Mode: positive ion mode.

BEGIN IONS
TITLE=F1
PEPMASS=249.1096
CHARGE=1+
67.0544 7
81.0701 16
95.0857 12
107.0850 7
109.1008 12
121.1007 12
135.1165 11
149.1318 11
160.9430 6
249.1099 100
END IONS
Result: Likely formula C12H18O4 ([M+Na]+, ion C12H18NaO4+). Eluted at 236 s.
Annotated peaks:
- 67.0544 C5H7+
- 81.0701 C6H9+
- 95.0857 C7H11+
- 107.0850 C8H11+
- 109.1008 C8H13+
- 135.1165 C10H15+
- 249.1099 C12H18NaO4+ precursor

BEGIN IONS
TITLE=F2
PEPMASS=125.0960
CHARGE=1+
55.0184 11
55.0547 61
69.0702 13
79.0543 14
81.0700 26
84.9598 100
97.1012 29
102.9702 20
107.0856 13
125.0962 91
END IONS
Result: Likely formula C8H12O ([M+H]+, ion C8H13O+). Eluted at 249 s.
Annotated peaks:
- 55.0184 C3H3O+ (loss of C5H10)
- 55.0547 C4H7+ (loss of C4H6O)
- 69.0702 C5H9+ (loss of C3H4O)
- 79.0543 C6H7+ (loss of C2H6O)
- 81.0700 C6H9+ (loss of C2H4O)
- 97.1012 C7H13+ (loss of CO)
- 107.0856 C8H11+ (loss of H2O)
- 125.0962 C8H13O+ precursor

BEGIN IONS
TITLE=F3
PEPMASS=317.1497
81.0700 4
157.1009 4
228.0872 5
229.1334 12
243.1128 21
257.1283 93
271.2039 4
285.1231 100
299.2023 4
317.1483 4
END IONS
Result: Likely formula C17H20N2O4 ([M+H]+, ion C17H21N2O4+). Eluted at 249 s.
Annotated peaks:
- 81.0700 C6H9+
- 229.1334 C14H17N2O+ (loss of C3H4O3)
- 243.1128 C14H15N2O2+ (loss of C3H6O2)
- 257.1283 C15H17N2O2+ (loss of C2H4O2)
- 285.1231 C16H17N2O3+ (loss of CH4O)
- 317.1483 C17H21N2O4+ precursor

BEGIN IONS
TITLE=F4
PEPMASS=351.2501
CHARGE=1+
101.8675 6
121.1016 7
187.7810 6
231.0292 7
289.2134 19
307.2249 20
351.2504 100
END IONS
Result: Ion formula probably C19H36NaO4+. Eluted at 250 s.
Annotated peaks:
- 289.2134 C17H30NaO2+ (loss of C2H6O2)
- 307.2249 C17H32NaO3+ (loss of C2H4O)
- 351.2504 C19H36NaO4+ precursor

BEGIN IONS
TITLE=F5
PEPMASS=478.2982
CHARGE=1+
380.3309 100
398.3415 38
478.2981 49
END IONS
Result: Ion formula probably C27H44NO4S+. Eluted at 253 s.
Annotated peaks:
- 380.3309 C27H42N+ (loss of H2O4S)
- 398.3415 C27H44NO+ (loss of SO3)
- 478.2981 C27H44NO4S+ precursor

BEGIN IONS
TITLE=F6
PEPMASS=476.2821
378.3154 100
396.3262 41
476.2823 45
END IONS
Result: Ion formula probably C27H42NO4S+. Likely class: Steroids and steroid derivatives. Eluted at 258 s.
Annotated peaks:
- 378.3154 C27H40N+ (loss of H2O4S)
- 396.3262 C27H42NO+ (loss of SO3)
- 476.2823 C27H42NO4S+ precursor

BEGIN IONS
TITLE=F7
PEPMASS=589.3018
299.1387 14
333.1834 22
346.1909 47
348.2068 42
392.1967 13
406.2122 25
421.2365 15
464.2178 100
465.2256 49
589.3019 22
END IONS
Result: Likely formula C33H40N4O6 ([M+H]+, ion C33H41N4O6+). Likely class: Tetrapyrroles and derivatives. Eluted at 263 s.
Candidates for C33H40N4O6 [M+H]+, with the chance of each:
- CC=C1C(=CC2=NC(=Cc3[nH]c(CC4NC(=O)C(CC)=C4C)c(C)c3CCC(=O)O)C(CCC(=O)O)=C2C)NC(=O)C1C (in silico), p=10%
- not listed, p=90%
Annotated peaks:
- 299.1387 C17H19N2O3+
- 333.1834 C21H23N3O+•
- 346.1909 C22H24N3O+
- 348.2068 C22H26N3O+
- 392.1967 C23H26N3O3+
- 406.2122 C24H28N3O3+
- 421.2365 C27H33O4+
- 464.2178 C26H30N3O5+
- 589.3019 C33H41N4O6+ precursor

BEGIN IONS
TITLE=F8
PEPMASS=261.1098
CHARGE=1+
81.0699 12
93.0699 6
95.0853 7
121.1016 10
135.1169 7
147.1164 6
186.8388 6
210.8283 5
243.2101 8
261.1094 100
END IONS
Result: Likely formula C13H18O4 ([M+Na]+, ion C13H18NaO4+). A better scan would help confirm this. Eluted at 263 s.
Annotated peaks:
- 81.0699 C6H9+
- 93.0699 C7H9+
- 95.0853 C7H11+
- 135.1169 C10H15+
- 147.1164 C11H15+
- 261.1094 C13H18NaO4+ precursor

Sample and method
Source given for the study: environmental samples
MS platform: Q Exactive
Study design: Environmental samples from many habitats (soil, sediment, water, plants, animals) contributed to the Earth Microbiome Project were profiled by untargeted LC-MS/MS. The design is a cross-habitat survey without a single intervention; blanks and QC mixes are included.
Method: C18 reversed-phase, positive mode, Q Exactive DDA
Title: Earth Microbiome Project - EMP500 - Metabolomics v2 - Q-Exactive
